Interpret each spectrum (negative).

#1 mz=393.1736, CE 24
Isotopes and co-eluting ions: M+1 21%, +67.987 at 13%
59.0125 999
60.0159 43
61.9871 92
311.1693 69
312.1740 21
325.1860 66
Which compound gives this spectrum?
Ion formula probably C19H30NaO5S-. Another ion of the same compound would help confirm this. It comes off at 9.9 min.

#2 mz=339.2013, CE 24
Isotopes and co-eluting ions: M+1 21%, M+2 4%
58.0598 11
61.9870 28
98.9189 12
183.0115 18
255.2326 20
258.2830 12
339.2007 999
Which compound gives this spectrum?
Ion formula probably C19H31O3S-. A better scan would help confirm this. It comes off at 9.9 min.

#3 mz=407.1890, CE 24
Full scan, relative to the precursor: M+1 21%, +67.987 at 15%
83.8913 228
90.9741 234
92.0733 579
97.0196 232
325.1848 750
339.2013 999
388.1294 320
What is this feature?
Ion formula probably C20H32NaO5S-. Another ion of the same compound would help confirm this. It comes off at 9.9 min.

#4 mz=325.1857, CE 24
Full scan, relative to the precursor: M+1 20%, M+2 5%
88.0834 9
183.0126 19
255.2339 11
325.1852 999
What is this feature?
Ion formula C18H29O3S-; adduct and structure open. A better scan would help confirm this. It comes off at 9.9 min.

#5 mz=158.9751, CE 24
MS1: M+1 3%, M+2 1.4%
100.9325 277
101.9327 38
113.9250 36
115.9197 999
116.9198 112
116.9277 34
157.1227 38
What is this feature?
Likely inorganic or metal-containing ion. Confidence 0.80. It comes off at 9.9 min.

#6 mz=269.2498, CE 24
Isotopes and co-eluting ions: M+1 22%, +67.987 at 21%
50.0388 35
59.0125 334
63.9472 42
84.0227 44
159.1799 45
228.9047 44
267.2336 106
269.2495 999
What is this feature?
Ion formula probably C17H33O2-. It comes off at 9.9 min.

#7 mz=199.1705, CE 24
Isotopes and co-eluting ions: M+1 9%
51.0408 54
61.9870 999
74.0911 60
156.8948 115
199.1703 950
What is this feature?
Likely inorganic or metal-containing ion. A better scan would help confirm this. Confidence 0.78. It comes off at 9.9 min.

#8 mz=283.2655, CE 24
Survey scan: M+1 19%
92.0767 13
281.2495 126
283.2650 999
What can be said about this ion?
Ion C18H35O2-, likely [M-H]- of C18H36O2; structure open. It comes off at 9.9 min.

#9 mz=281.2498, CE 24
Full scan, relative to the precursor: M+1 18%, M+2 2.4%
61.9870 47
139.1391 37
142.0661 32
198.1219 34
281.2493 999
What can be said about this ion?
Ion formula probably C18H33O2-. It comes off at 10.0 min.

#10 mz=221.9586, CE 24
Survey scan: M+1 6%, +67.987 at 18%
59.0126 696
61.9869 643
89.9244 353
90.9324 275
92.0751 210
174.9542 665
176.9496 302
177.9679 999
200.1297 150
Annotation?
Likely inorganic or metal-containing ion. Confidence 0.80. It comes off at 10.0 min.

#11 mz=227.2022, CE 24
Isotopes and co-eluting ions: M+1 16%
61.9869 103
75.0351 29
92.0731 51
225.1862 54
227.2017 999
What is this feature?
Ion formula probably C14H27O2-. A better scan would help confirm this. It comes off at 10.0 min.

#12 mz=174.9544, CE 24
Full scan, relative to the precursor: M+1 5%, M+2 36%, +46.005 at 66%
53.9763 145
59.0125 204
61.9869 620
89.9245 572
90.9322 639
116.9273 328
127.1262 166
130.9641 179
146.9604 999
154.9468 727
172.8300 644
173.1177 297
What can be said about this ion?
Likely inorganic or metal-containing ion. Confidence 0.80. It comes off at 10.0 min.

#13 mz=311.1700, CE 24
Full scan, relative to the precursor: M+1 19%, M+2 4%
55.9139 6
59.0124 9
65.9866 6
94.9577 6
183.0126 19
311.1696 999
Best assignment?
Ion formula probably C17H27O3S-. It comes off at 10.0 min.

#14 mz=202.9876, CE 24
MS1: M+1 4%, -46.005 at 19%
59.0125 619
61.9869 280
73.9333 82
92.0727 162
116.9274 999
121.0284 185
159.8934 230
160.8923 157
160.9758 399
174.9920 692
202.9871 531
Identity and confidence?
Precursor loses CO to 174.9920, C2H2O to 160.9758. No confident formula. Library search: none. It comes off at 10.0 min.

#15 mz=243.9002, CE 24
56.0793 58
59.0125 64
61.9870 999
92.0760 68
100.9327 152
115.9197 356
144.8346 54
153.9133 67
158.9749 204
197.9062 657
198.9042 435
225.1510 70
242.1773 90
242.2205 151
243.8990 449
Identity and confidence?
Likely inorganic or metal-containing ion. Confidence 0.80. It comes off at 10.1 min.

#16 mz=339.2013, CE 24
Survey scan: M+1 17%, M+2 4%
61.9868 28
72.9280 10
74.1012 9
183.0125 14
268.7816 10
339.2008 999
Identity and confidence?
Ion formula probably C19H31O3S-. A better scan would help confirm this. It comes off at 10.1 min.

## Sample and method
Source: Homo sapiens
Instrument: Thermo Q Exactive Orbitrap
Preparation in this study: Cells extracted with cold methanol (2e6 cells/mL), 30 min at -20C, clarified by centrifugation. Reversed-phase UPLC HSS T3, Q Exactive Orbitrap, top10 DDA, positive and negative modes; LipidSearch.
Material: cultured cells
Strain: mobilized peripheral blood CD34+ cells
This injection: group: mPB-CD34+; chromatography: Reversed phase; ACQUITY UPLC HSS T3 (150 x 2.1mm,1.8um)
Project: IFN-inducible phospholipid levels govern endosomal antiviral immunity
